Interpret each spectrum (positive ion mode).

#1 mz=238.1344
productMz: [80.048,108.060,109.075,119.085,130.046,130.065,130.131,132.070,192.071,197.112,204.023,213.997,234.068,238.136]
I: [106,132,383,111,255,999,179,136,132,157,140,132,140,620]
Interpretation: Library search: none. Formula: undetermined. Small ions: 130.065 C9H8N+, 119.085 C9H11+. Often a marker: 130.065 (indole methylene); isomers are possible. Retention time: 3.3 min.

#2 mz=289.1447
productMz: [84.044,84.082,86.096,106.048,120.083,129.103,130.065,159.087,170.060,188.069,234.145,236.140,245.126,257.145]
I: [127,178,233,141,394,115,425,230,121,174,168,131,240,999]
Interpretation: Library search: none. Formula: undetermined. Small ions: 130.065 C9H8N+, 86.096 C5H12N+, 84.082 C5H10N+, 84.044 C4H6NO+. Often a marker: 130.065 (indole methylene), 86.096 (leucine or isoleucine immonium), 84.082 (lysine or pipecolate immonium); isomers are possible. Retention time: 1.6 min.

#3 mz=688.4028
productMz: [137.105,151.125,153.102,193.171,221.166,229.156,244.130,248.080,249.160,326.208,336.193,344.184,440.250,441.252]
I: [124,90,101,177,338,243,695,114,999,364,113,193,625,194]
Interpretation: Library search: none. Formula: undetermined. Retention time: 3.2 min.

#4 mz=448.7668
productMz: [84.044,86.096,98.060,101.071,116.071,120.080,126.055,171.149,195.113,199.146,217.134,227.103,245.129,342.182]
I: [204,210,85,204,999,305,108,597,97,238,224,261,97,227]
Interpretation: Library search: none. Formula: undetermined. Small ions: 171.149 C9H19N2O+, 126.055 C6H8NO2+, 120.080 C8H10N+, 116.071 C5H10NO2+, 101.071 C4H9N2O+, 86.096 C5H12N+, 84.044 C4H6NO+. Often a marker: 120.080 (phenylalanine immonium), 86.096 (leucine or isoleucine immonium), 84.044 (glutamate or glutamine fragment); isomers are possible. Retention time: 2.7 min.

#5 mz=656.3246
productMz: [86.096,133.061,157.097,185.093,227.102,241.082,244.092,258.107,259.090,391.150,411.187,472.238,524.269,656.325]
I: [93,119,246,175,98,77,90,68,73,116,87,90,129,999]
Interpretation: Ion C28H46N7O11+, likely [M+H]+ of C28H45N7O11; structure open. Retention time: 2.0 min.
Peaks: 656.325 C28H46N7O11+ (precursor); 391.150 C19H23N2O7+; 258.107 C10H16N3O5+; 244.092 C9H14N3O5+; 227.102 C10H15N2O4+; 157.097 C7H13N2O2+; 133.061 C4H9N2O3+; 86.096 C5H12N+
Ranked candidates for C28H45N7O11 [M+H]+: CCC(C)C(NC(=O)C(CCC(=O)O)NC(=O)C1CCCN1C(=O)C1CCCN1C(=O)C(N)CO)C(=O)NC(CC(N)=O)C(=O)O, p=0.18; something else, p=0.82

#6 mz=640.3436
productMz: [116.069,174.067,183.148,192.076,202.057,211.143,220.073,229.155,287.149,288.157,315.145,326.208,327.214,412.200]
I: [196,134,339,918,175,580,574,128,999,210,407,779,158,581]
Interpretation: Ion C32H46N7O7+, likely [M+H]+ of C32H45N7O7; structure open. Class: Carboxylic acids and derivatives. Retention time: 3.3 min.
Peaks: 412.200 C21H26N5O4+; 229.155 C11H21N2O3+; 211.143 C11H19N2O2+; 202.057 C5H8N5O4+; 192.076 C9H10N3O2+; 174.067 C9H8N3O+

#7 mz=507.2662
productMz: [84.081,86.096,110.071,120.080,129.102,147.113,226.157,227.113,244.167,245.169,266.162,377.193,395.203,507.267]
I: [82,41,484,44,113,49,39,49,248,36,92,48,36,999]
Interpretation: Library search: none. Candidate ion formulas, none certain: C21H39N4O10+, score 0.12. Small ions: 120.080 C8H10N+, 86.096 C5H12N+, 84.081 C5H10N+. Often a marker: 84.081 (lysine or pipecolate immonium); isomers are possible. Retention time: 2.1 min.

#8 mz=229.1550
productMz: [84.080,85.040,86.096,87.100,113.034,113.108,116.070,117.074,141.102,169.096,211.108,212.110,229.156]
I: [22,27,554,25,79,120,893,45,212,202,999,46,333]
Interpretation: The ion is C11H21N2O3+. Class: Carboxylic acids and derivatives. May be an in-source fragment. Retention time: 1.0 min.
Peaks: 229.156 C11H21N2O3+ (precursor); 169.096 C8H13N2O2+ (C3H8O lost); 141.102 C7H13N2O+ (C4H8O2 lost); 116.070 C5H10NO2+ (C6H11NO lost); 113.108 C6H13N2+ (C5H8O3 lost); 113.034 C4H5N2O2+ (C7H16O lost); 86.096 C5H12N+ (C6H9NO3 lost)

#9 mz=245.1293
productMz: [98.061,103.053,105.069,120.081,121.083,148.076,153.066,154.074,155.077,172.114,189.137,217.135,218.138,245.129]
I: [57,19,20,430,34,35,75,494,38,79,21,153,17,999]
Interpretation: [M+H]+ of C14H16N2O2; probably cyclo(L-Phe-D-Pro), O=C1NC(Cc2ccccc2)C(=O)N2CCCC12 or a near isomer. Class: Carboxylic acids and derivatives. Retention time: 2.5 min.
Peaks: 245.129 C14H17N2O2+ (precursor); 189.137 C12H17N2+ (C2O2 lost); 154.074 C7H10N2O2+•; 153.066 C7H9N2O2+ (C7H8 lost); 148.076 C9H10NO+ (C5H7NO lost); 120.081 C8H10N+ (C6H7NO2 lost); 105.069 C8H9+ (C6H8N2O2 lost); 98.061 C5H8NO+ (C9H9NO lost)
Ranked candidates for C14H16N2O2 [M+H]+: cyclo(L-Phe-D-Pro), O=C1NC(Cc2ccccc2)C(=O)N2CCCC12, p=0.83; something else, p=0.17

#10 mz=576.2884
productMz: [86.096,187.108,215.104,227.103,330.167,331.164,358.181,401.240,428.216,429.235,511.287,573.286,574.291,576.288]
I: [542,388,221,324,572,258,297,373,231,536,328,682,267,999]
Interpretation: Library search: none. Formula: undetermined. Small ions: 86.096 C5H12N+. Often a marker: 86.096 (leucine or isoleucine immonium); isomers are possible. Retention time: 1.4 min.

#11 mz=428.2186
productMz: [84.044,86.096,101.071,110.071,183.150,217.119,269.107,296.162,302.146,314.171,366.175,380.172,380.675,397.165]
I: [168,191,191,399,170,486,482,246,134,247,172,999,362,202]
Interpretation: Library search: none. Formula: undetermined. Small ions: 101.071 C4H9N2O+, 86.096 C5H12N+, 84.044 C4H6NO+. Often a marker: 86.096 (leucine or isoleucine immonium), 84.044 (glutamate or glutamine fragment); isomers are possible. Retention time: 2.2 min.

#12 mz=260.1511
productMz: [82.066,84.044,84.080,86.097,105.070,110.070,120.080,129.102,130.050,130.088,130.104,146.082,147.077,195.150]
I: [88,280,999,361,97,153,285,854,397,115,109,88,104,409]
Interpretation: Tentative composition C13H18N5O+. The call may need more than this one scan. Retention time: 0.7 min.
Peaks: 129.102 C6H13N2O+ (C7H5N3 lost); 120.080 C8H10N+ (C5H8N4O lost); 110.070 C5H8N3+ (C8H10N2O lost); 105.070 C8H9+ (C5H9N5O lost); 86.097 C5H12N+ (C8H6N4O lost); 84.080 C5H10N+ (C8H8N4O lost); 84.044 C4H6NO+ (C9H12N4 lost); 82.066 C5H8N+ (C8H10N4O lost)
Ranked candidates for C13H17N5O [M+H]+: 1,N6-Hydroxy-epoxyoctenal-adenine, CCCCCC(O)c1cnc2c3[nH]cnc3ncn12, p=0.50; something else, p=0.50

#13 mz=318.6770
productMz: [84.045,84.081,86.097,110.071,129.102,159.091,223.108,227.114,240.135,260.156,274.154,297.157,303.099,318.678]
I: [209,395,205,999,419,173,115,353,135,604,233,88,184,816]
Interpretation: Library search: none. Formula: undetermined. Small ions: 110.071 C5H8N3+, 86.097 C5H12N+, 84.081 C5H10N+, 84.045 C4H6NO+. Often a marker: 110.071 (histidine immonium), 86.097 (leucine or isoleucine immonium), 84.081 (lysine or pipecolate immonium); isomers are possible. Retention time: 0.7 min.

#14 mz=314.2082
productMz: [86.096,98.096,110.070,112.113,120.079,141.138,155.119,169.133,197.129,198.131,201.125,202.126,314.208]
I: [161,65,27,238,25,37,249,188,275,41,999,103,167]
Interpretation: The ion is C15H28N3O4+. Class: Carboxylic acids and derivatives. This scan alone may not settle the call. Retention time: 2.4 min.
Peaks: 314.208 C15H28N3O4+ (precursor); 201.125 C12H15N3+•; 169.133 C9H17N2O+ (C6H11NO3 lost); 155.119 C8H15N2O+ (C7H13NO3 lost); 112.113 C7H14N+; 98.096 C6H12N+; 86.096 C5H12N+

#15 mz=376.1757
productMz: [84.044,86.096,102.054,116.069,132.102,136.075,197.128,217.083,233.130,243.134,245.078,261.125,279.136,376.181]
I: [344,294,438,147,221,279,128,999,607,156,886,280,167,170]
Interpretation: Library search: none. Formula: undetermined. Small ions: 102.054 C4H8NO2+, 86.096 C5H12N+, 84.044 C4H6NO+. Often a marker: 86.096 (leucine or isoleucine immonium), 84.044 (glutamate or glutamine fragment); isomers are possible. Retention time: 0.9 min.

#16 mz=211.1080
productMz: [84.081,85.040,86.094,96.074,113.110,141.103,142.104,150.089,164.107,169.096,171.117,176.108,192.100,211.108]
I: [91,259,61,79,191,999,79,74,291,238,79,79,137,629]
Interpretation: The ion is C10H15N2O3+. Class: Carboxylic acids and derivatives. This scan alone may not settle the call. Retention time: 0.9 min.
Peaks: 211.108 C10H15N2O3+ (precursor); 169.096 C8H13N2O2+ (C2H2O lost); 141.103 C7H13N2O+ (C3H2O2 lost); 85.040 C3H5N2O+ (C7H10O2 lost); 84.081 C5H10N+ (C5H5NO3 lost)
Ranked candidates for C10H14N2O3 [M+H]+: 1-acetyl-3-(2-methylpropylidene)piperazine-2,5-dione, CC(=O)N1CC(=O)NC(=CC(C)C)C1=O, p=0.11; something else, p=0.89

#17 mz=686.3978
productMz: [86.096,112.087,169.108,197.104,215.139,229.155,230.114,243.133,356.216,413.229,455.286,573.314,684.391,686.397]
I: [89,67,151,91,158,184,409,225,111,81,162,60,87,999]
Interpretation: Ion C33H52N9O7+, likely [M+H]+ of C33H51N9O7; structure open. Retention time: 2.6 min.
Peaks: 243.133 C11H19N2O4+; 229.155 C11H21N2O3+; 215.139 C10H19N2O3+; 197.104 C8H13N4O2+; 169.108 C7H13N4O+; 112.087 C5H10N3+; 86.096 C5H12N+
Ranked candidates for C33H51N9O7 [M+H]+: CCC(C)C(NC(=O)C1CCCN1C(=O)C(Cc1ccccc1)NC(=O)C1CCCN1C(=O)CNC(=O)C(N)CCCNC(=N)N)C(=O)O, p=0.47; something else, p=0.53

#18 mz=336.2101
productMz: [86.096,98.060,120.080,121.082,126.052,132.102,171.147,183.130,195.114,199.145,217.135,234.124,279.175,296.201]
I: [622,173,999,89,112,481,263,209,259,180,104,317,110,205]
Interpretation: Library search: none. Candidate ion formulas, none certain: C19H31NO2P+, score 0.48. Small ions: 132.102 C6H14NO2+, 120.080 C8H10N+, 86.096 C5H12N+. Often a marker: 120.080 (phenylalanine immonium), 86.096 (leucine or isoleucine immonium); isomers are possible. Retention time: 2.9 min.

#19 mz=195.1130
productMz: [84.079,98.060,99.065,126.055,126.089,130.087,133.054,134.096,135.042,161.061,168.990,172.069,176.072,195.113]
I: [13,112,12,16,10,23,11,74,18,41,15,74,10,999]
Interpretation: Tentative composition C10H15N2O2+. Retention time: 0.9 min.
Peaks: 195.113 C10H15N2O2+ (precursor); 134.096 C9H12N+ (CH3NO2 lost); 130.087 C6H12NO2+ (C4H3N lost); 126.055 C6H8NO2+ (C4H7N lost); 98.060 C5H8NO+ (C5H7NO lost)

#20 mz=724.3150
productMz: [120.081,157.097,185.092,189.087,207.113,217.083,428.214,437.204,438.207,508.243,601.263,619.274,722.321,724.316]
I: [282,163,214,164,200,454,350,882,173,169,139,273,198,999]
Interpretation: Ion C31H46N7O13+, likely [M+H]+ of C31H45N7O13; structure open. Class: Polypeptides. Retention time: 2.3 min.
Peaks: 724.316 C31H46N7O13+ (precursor); 619.274 C28H39N6O10+ (C3H7NO3 lost); 207.113 C11H15N2O2+; 185.092 C8H13N2O3+; 157.097 C7H13N2O2+; 120.081 C8H10N+
Ranked candidates for C31H45N7O13 [M+H]+: CC(NC(=O)C(CCC(=O)O)NC(=O)C(N)CO)C(=O)N1CCCC1C(=O)NC(CO)C(=O)NC(Cc1ccccc1)C(=O)NC(CO)C(=O)O (in silico), p=0.16; CC(NC(=O)C(CO)NC(=O)C(N)CCC(=O)O)C(=O)N1CCCC1C(=O)NC(CO)C(=O)NC(Cc1ccccc1)C(=O)NC(CO)C(=O)O (in silico), p=0.04; something else, p=0.80

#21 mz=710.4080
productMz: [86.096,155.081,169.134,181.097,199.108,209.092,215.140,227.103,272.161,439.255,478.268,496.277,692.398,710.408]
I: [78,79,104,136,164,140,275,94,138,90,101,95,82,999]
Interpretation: Tentatively CC(C)CC(NC(=O)C(NC(=O)C1CCCN1C(=O)C(N)CCC(=O)O)C(C)C)C(=O)NCC(=O)N1CCCC1C(=O)NC(C(=O)O)C(C)C or a related isomer (C33H55N7O10, [M+H]+). Retention time: 2.6 min.
Peaks: 710.408 C33H56N7O10+ (precursor); 692.398 C33H54N7O9+ (H2O lost); 496.277 C23H38N5O7+; 478.268 C23H36N5O6+; 215.140 C13H17N3+•; 209.092 C10H13N2O3+; 199.108 C9H15N2O3+; 181.097 C9H13N2O2+; 169.134 C9H17N2O+; 155.081 C7H11N2O2+; 86.096 C5H12N+
Ranked candidates for C33H55N7O10 [M+H]+: CC(C)CC(NC(=O)C(NC(=O)C1CCCN1C(=O)C(N)CCC(=O)O)C(C)C)C(=O)NCC(=O)N1CCCC1C(=O)NC(C(=O)O)C(C)C, p=0.58; something else, p=0.42

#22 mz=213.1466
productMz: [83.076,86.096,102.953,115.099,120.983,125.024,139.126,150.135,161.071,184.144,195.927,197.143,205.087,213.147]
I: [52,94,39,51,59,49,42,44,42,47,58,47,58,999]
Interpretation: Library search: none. Formula: undetermined. Retention time: 3.2 min.

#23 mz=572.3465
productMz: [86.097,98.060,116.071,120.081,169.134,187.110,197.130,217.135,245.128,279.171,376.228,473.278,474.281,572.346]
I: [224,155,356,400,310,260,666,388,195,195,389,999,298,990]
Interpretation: Tentatively CC(C)CC(NC(=O)C(Cc1ccccc1)NC(=O)C1CCCN1C(=O)C1CCCN1C(=O)C(N)C(C)C)C(=O)O or a related isomer (C30H45N5O6, [M+H]+). Retention time: 2.8 min.
Peaks: 572.346 C30H46N5O6+ (precursor); 376.228 C25H30NO2+ (C5H16N4O4 lost); 279.171 C15H23N2O3+; 245.128 C14H17N2O2+; 187.110 C11H13N3+•; 169.134 C9H17N2O+; 120.081 C8H10N+; 116.071 C5H10NO2+; 98.060 C5H8NO+; 86.097 C5H12N+
Ranked candidates for C30H45N5O6 [M+H]+: CC(C)CC(NC(=O)C(Cc1ccccc1)NC(=O)C1CCCN1C(=O)C1CCCN1C(=O)C(N)C(C)C)C(=O)O, p=0.18; CCC(C)C(NC(=O)C(Cc1ccccc1)NC(=O)C1CCCN1C(=O)C1CCCN1C(=O)C(N)C(C)C)C(=O)O (in silico), p=0.03; something else, p=0.79

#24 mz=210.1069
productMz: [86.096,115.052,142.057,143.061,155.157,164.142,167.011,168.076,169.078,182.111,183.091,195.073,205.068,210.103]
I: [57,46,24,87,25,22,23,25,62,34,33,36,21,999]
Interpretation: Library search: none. Formula: undetermined. Losses from the precursor: CO to 182.111. Retention time: 3.2 min.

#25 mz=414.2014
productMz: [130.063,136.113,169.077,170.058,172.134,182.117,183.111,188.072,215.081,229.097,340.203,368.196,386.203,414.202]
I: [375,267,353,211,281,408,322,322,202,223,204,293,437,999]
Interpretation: Tentative composition C22H28N3O5+. This scan alone may not settle the call. Retention time: 3.3 min.

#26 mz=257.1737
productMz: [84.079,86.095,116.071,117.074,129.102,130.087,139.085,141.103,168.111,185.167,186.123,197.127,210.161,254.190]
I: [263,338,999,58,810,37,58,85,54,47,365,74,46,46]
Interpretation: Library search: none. Formula: undetermined. Small ions: 86.095 C5H12N+. Often a marker: 86.095 (leucine or isoleucine immonium); isomers are possible. Retention time: 1.7 min.

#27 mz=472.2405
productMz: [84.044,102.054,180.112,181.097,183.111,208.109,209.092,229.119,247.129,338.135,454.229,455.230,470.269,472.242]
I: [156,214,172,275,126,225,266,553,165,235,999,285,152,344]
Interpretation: Tentative composition C20H34N5O8+. Retention time: 1.0 min.
Peaks: 472.242 C20H34N5O8+ (precursor); 454.229 C20H32N5O7+ (H2O lost); 338.135 C15H20N3O6+ (C5H14N2O2 lost); 247.129 C10H19N2O5+; 229.119 C10H17N2O4+; 209.092 C10H13N2O3+; 208.109 C12H16O3+•; 183.111 C7H13N5O+•; 181.097 C9H13N2O2+; 180.112 C9H14N3O+; 102.054 C4H8NO2+; 84.044 C4H6NO+
Ranked candidates for C20H33N5O8 [M+H]+: CC(C)C(NC(=O)C(CCC(=O)O)NC(=O)C1CCCN1C(=O)C(N)CCC(N)=O)C(=O)O (in silico), p=0.13; CC(C)C(NC(=O)C(CCC(=O)O)NC(=O)C(CCC(N)=O)NC(=O)C1CCCN1)C(=O)O (in silico), p=0.03; something else, p=0.84

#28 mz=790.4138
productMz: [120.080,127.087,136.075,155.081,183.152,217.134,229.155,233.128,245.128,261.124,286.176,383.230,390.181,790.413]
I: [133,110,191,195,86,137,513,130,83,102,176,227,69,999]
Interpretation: [M+H]+ of C41H55N7O9; probably CCC(C)C(NC(=O)C1CCCN1C(=O)CNC(=O)C1CCCN1C(=O)C(Cc1ccccc1)NC(=O)C1CCCN1C(=O)C(N)Cc1ccc(O)cc1)C(=O)O or a near isomer. Retention time: 2.8 min.
Peaks: 790.413 C41H56N7O9+ (precursor); 390.181 C23H24N3O3+; 261.124 C14H17N2O3+; 245.128 C14H17N2O2+; 233.128 C13H17N2O2+; 229.155 C11H21N2O3+; 217.134 C13H17N2O+; 155.081 C7H11N2O2+; 136.075 C8H10NO+; 127.087 C6H11N2O+; 120.080 C8H10N+
Ranked candidates for C41H55N7O9 [M+H]+: CCC(C)C(NC(=O)C1CCCN1C(=O)CNC(=O)C1CCCN1C(=O)C(Cc1ccccc1)NC(=O)C1CCCN1C(=O)C(N)Cc1ccc(O)cc1)C(=O)O, p=0.74; something else, p=0.26

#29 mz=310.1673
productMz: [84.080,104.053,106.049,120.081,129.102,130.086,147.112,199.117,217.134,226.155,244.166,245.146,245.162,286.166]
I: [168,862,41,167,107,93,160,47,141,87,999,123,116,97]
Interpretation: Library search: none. Formula: undetermined. Small ions: 120.081 C8H10N+, 84.080 C5H10N+. Often a marker: 120.081 (phenylalanine immonium), 84.080 (lysine or pipecolate immonium); isomers are possible. Retention time: 2.3 min.

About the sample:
Organism: Escherichia coli
Instrument: maXis 4G
Preparation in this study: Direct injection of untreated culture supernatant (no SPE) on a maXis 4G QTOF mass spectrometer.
Sample metadata: extract: untreated, no SPE; setting: American Gut bloom isolates; material: culture supernatant; method: direct injection, maXis 4G
Data set: AMG Bloom Attack untreated supernatant
